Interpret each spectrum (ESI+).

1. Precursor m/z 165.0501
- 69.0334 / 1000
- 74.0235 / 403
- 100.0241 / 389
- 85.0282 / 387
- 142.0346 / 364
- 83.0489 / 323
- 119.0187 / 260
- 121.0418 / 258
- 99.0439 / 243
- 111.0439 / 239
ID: By mass alone: 111.0439 C6H7O2+, 99.0439 C5H7O2+, 85.0282 C4H5O2+, 83.0489 C5H7O+, 74.0235 C2H4NO2+. RT 0.3 min.

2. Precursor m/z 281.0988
- 136.0616 / 1000 C5H6N5+
- 162.0407 / 689 C6H4N5O+
- 281.0987 / 262 C10H13N6O4+ (precursor)
- 83.0853 / 153 C6H11+
- 69.0698 / 149 C5H9+
- 97.1010 / 145
- 95.0853 / 137
- 81.0697 / 115 C6H9+
- 245.2256 / 115
- 120.0652 / 109 C4H10NO3+
ID: C10H13N6O4+; most likely C10H12N6O4 as [M+H]+. No structure assigned. (p = 0.89). RT 0.8 min.
Ranked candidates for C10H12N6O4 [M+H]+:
  3-hydroxy-2-(7H-purin-6-ylcarbamoylamino)butanoic acid, CC(O)C(NC(=O)Nc1ncnc2nc[nH]c12)C(=O)O, p=37%
  3-hydroxy-2-(7H-purin-2-ylcarbamoylamino)butanoic acid, CC(O)C(NC(=O)Nc1ncc2[nH]cnc2n1)C(=O)O, p=6%
  5-(6-aminopurin-9-yl)-3,4-dihydroxyoxolane-2-carboxamide, NC(=O)C1OC(n2cnc3c(N)ncnc32)C(O)C1O, p=4%
  CC(O)C(NC(=O)Nc1ncnc2[nH]ncc12)C(=O)O, p=4%
  other, p=49%

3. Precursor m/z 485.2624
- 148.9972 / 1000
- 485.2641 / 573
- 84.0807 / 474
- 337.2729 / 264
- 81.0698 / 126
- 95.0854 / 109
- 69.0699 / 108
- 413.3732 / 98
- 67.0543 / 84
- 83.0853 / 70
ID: By mass alone: 95.0854 C7H11+, 84.0807 C5H10N+, 83.0853 C6H11+, 81.0698 C6H9+, 69.0699 C5H9+, 67.0543 C5H7+. Possible markers: 84.0807 (lysine or pipecolate immonium). RT 6.9 min.

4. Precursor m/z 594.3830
- 194.1172 / 1000 C11H16NO2+
- 114.0548 / 420 C5H8NO2+
- 453.3044 / 412
- 157.0970 / 359 C7H13N2O2+
- 481.2996 / 302 C24H41N4O6+
- 58.0652 / 216 C3H8N+
- 594.3821 / 214 C30H52N5O7+ (precursor)
- 439.2900 / 168 C22H39N4O5+
- 271.1649 / 131 C13H23N2O4+
- 175.1076 / 115 C7H15N2O3+
ID: [M+H]+ of C30H51N5O7; a weak lead is Destruxin B, CCC(C)C1N=C(O)C2CCCN2C(=O)C(CC(C)C)OC(=O)CCN=C(O)C(C)N(C)C(=O)C(C(C)C)N(C)C1=O or something close to it. Likely class: Peptidomimetics. (p = 0.50). RT 12.2 min.
Ranked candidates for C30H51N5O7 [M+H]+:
  Destruxin B, CCC(C)C1N=C(O)C2CCCN2C(=O)C(CC(C)C)OC(=O)CCN=C(O)C(C)N(C)C(=O)C(C(C)C)N(C)C1=O, p=50%
  Bursaphelocide-B, CCC(C)C1N=C(O)C2CCCN2C(=O)C(C(C)CC)OC(=O)CCN=C(O)C(C)N(C)C(=O)C(C(C)C)N(C)C1=O, p=5%
  CCC(C)C1OC(=O)CCNC(=O)C(C)N(C)C(=O)C(C(C)C)N(C)C(=O)C(CC(C)C)NC(=O)C2CCCN2C1=O, p=3%
  other, p=42%

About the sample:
Organism: Alternaria
Instrument: Q Exactive
Study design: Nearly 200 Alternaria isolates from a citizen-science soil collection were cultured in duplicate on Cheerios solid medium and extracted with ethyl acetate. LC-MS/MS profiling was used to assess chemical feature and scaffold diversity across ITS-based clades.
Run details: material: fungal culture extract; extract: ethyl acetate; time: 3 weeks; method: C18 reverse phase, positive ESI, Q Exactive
Title: Chemical and Genetic Fungal Diversity
